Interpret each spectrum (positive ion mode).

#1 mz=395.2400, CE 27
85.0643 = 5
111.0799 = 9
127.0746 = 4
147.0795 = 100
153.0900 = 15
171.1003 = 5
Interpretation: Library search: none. Ranked ion formulas (unconfirmed): C20H36NaO6+ (93% of fragment height). Retention time: 5.6 min.

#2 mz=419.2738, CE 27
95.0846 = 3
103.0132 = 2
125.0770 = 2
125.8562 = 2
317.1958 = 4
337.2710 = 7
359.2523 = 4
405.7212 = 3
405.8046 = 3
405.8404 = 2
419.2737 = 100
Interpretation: Ion formula probably C23H40NaO5+. A better scan would help confirm this. Retention time: 5.6 min.

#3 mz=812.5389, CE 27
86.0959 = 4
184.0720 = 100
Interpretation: Probably PC 36:5;O2, C44H78NO10P, as [M+H]+. Estimated probability 0.72. Retention time: 5.6 min.
Fragment ions: 184.0720 = C5H15NO4P+; 86.0959 = C5H12N+

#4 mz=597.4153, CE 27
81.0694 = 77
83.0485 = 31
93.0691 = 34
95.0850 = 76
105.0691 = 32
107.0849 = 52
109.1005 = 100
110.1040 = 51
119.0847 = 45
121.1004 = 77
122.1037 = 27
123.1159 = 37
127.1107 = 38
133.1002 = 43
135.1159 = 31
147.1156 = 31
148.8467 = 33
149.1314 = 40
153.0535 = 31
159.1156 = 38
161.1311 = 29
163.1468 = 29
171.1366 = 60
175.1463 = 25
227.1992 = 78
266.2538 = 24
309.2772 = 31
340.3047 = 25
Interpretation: Ion formula probably C33H58NO8+. The selected precursor is its M+1 isotope peak. Estimated probability 0.55. Retention time: 5.6 min.

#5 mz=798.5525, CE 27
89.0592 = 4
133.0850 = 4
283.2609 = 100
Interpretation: C40H80NO14+; most likely C40H76O14 as [M+NH4]+. No structure assigned. Estimated probability 0.77. Retention time: 5.6 min.
Candidates for C40H76O14 [M+NH4]+, with the chance of each: CCCCCCCCCCCCCCCC(=O)OCCOCCOCCOCCOCCOCCOCCOCCOCCOC(=O)CCCCC(=O)O, p=0.17; not listed, p=0.83
Fragment ions: 283.2609 = C18H35O2+; 133.0850 = C6H13O3+; 89.0592 = C4H9O2+

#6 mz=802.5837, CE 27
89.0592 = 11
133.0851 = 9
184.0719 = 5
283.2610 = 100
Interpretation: [M+NH4]+ of C40H80O14; probably CCCCCCCCCCCCCCCC(=O)OCCOCCOCCOCCOCCOCCOCCOCCOCCOCCOCCOCCO or a near isomer. Class: Fatty Acyls. Estimated probability 0.72. Retention time: 5.6 min.
Candidates for C40H80O14 [M+NH4]+, with the chance of each: CCCCCCCCCCCCCCCC(=O)OCCOCCOCCOCCOCCOCCOCCOCCOCCOCCOCCOCCO, p=0.72; not listed, p=0.28
Fragment ions: 283.2610 = C18H35O2+; 133.0851 = C6H13O3+; 89.0592 = C4H9O2+

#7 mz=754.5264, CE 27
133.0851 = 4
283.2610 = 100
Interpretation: C38H76NO13+; most likely C38H72O13 as [M+NH4]+. No structure assigned. Estimated probability 0.80. Retention time: 5.6 min.
Candidates for C38H72O13 [M+NH4]+, with the chance of each: CCCCCCCCCCCCCCCC(=O)OCCOCCOCCOCCOCCOCCOCCOCCOC(=O)CCCCC(=O)O, p=0.10; not listed, p=0.90
Fragment ions: 283.2610 = C18H35O2+; 133.0851 = C6H13O3+

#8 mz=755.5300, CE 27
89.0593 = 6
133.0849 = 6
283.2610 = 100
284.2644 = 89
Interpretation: C38H76NO13+; most likely C38H72O13 as [M+NH4]+. No structure assigned. The selected precursor is its M+1 isotope peak. Estimated probability 0.73. Retention time: 5.6 min.

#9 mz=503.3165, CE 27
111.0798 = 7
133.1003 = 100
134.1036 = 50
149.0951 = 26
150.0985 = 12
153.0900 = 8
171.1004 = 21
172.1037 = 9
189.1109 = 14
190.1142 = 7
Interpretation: [M+NH4]+ of C29H40O6, probably CCCc1ccc(C2OC(C(O)CO)C3OC(c4ccc(CCC)cc4)OC(CCC)C3O2)cc1. The selected precursor is its M+1 isotope peak. Estimated probability 0.75. Retention time: 5.6 min.

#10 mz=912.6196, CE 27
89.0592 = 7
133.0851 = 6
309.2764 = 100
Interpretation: C46H90NO16+; most likely C46H86O16 as [M+NH4]+. No structure assigned. Estimated probability 0.78. Retention time: 5.6 min.
Fragment ions: 309.2764 = C20H37O2+; 133.0851 = C6H13O3+; 89.0592 = C4H9O2+

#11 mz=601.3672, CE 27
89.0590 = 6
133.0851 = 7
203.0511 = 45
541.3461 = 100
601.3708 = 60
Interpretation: C33H54NaO8+; most likely C33H54O8 as [M+Na]+. No structure assigned. Estimated probability 0.80. Retention time: 5.7 min.
Fragment ions: 601.3708 = precursor; 541.3461 = C31H50NaO6+ (C2H4O2 lost); 203.0511 = C6H12NaO6+

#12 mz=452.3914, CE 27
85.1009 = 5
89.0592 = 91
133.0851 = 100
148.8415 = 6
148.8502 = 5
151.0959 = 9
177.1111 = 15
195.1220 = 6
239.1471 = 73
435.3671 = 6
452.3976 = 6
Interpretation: [M+NH4]+ of C24H50O6; probably CCCCCCCCCCCCCCOCCOCCOCCOCCOCCO or a near isomer. Class: Organooxygen compounds. Estimated probability 0.73. Retention time: 5.7 min.
Candidates for C24H50O6 [M+NH4]+, with the chance of each: CCCCCCCCCCCCCCOCCOCCOCCOCCOCCO, p=0.73; not listed, p=0.27
Fragment ions: 435.3671 = C24H51O6+ (NH3 lost); 239.1471 = C10H23O6+; 195.1220 = C8H19O5+; 151.0959 = C6H15O4+; 85.1009 = C6H13+

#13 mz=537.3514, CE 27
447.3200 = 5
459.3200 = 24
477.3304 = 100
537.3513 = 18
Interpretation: Ion formula probably C32H50NaO5+. Estimated probability 0.69. Retention time: 5.7 min.
Candidates for C32H50O5 [M+Na]+, with the chance of each: Alisol B 23-acetate, CC(=O)OC(CC(C)C1=C2CC(O)C3C4(C)CCC(=O)C(C)(C)C4CCC3(C)C2(C)CC1)C1OC1(C)C, p=0.37; Integracide B, C=C(CCC(C)C1CC=C2C3=C(C(O)C(OC(C)=O)C21C)C1(C)CC(O)C(O)C(C)(C)C1CC3)C(C)C, p=0.09; not listed, p=0.54
Fragment ions: 537.3513 = precursor; 477.3304 = C30H46NaO3+ (C2H4O2 lost); 459.3200 = C30H44NaO2+ (C2H6O3 lost); 447.3200 = C29H44NaO2+ (C3H6O3 lost)

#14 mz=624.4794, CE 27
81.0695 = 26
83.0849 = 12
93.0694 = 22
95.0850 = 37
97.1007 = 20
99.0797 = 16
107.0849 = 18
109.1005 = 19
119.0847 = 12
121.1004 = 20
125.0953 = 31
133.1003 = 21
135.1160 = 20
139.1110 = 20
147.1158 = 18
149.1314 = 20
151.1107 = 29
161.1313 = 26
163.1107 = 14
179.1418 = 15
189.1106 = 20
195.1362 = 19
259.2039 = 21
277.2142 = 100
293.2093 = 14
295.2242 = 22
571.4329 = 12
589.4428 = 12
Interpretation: Ion formula probably C36H66NO7+. Estimated probability 0.51. Retention time: 5.7 min.
Fragment ions: 589.4428 = C36H61O6+ (H2O + NH3 lost); 571.4329 = C36H59O5+ (2 H2O + NH3 lost); 295.2242 = C18H31O3+; 293.2093 = C18H29O3+; 277.2142 = C18H29O2+; 259.2039 = C18H27O+; 195.1362 = C12H19O2+; 189.1106 = C9H17O4+; 179.1418 = C12H19O+; 163.1107 = C11H15O+; 161.1313 = C12H17+; 151.1107 = C10H15O+; 149.1314 = C11H17+; 147.1158 = C11H15+; 139.1110 = C9H15O+; 135.1160 = C10H15+; 133.1003 = C10H13+; 125.0953 = C8H13O+; 121.1004 = C9H13+; 119.0847 = C9H11+; 109.1005 = C8H13+; 107.0849 = C8H11+; 99.0797 = C6H11O+; 97.1007 = C7H13+; 95.0850 = C7H11+; 93.0694 = C7H9+; 83.0849 = C6H11+; 81.0695 = C6H9+

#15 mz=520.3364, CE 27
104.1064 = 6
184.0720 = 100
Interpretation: C26H51NO7P+; most likely C26H50NO7P as [M+H]+. No structure assigned. Class: Glycerophospholipids. Estimated probability 0.96. Retention time: 5.7 min.
Fragment ions: 184.0720 = C5H15NO4P+; 104.1064 = C5H14NO+

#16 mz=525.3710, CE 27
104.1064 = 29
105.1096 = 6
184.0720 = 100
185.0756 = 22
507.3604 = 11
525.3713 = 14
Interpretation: Ion formula C26H55NO7P+; adduct and structure open. Class: Glycerophospholipids. The selected precursor is its M+1 isotope peak. Estimated probability 0.93. Retention time: 5.7 min.

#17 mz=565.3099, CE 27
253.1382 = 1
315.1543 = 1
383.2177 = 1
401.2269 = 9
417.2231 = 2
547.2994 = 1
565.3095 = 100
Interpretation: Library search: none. Ranked ion formulas (unconfirmed): C32H46NaO7+ (100% of fragment height); C27H46N2NaO9+ (100% of fragment height). Retention time: 5.7 min.

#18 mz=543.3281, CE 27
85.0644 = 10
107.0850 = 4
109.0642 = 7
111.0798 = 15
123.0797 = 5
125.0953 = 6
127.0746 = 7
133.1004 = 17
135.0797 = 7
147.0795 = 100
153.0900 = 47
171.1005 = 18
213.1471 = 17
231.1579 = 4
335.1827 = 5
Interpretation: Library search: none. Ranked ion formulas (unconfirmed): C27H47N2O9+ (100% of fragment height); C32H47O7+ (100% of fragment height). Small ions: 133.1004 C10H13+. Retention time: 5.7 min.

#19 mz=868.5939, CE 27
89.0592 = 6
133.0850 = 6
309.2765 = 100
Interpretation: C44H86NO15+; most likely C44H82O15 as [M+NH4]+. No structure assigned. Estimated probability 0.73. Retention time: 5.7 min.
Candidates for C44H82O15 [M+NH4]+, with the chance of each: CCCCCCCCC=CCCCCCCCC(=O)OCCOCCOCCOCCOCCOCCOCCOCCOCCOCCOC(=O)CCCCC(=O)O (in silico), p=0.17; not listed, p=0.83
Fragment ions: 309.2765 = C20H37O2+; 133.0850 = C6H13O3+; 89.0592 = C4H9O2+

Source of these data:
Organism: Helicoverpa armigera
Mass spectrometer: Thermo Fusion Tribrid Orbitrap
Study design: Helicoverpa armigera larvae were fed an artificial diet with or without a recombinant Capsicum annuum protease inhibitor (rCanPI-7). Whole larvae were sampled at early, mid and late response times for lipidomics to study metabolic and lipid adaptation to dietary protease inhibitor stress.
Method: positive mode
Treatment: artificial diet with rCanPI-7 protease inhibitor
Material: whole larvae
Medium: artificial diet
Time: late response (48 h)
Dataset: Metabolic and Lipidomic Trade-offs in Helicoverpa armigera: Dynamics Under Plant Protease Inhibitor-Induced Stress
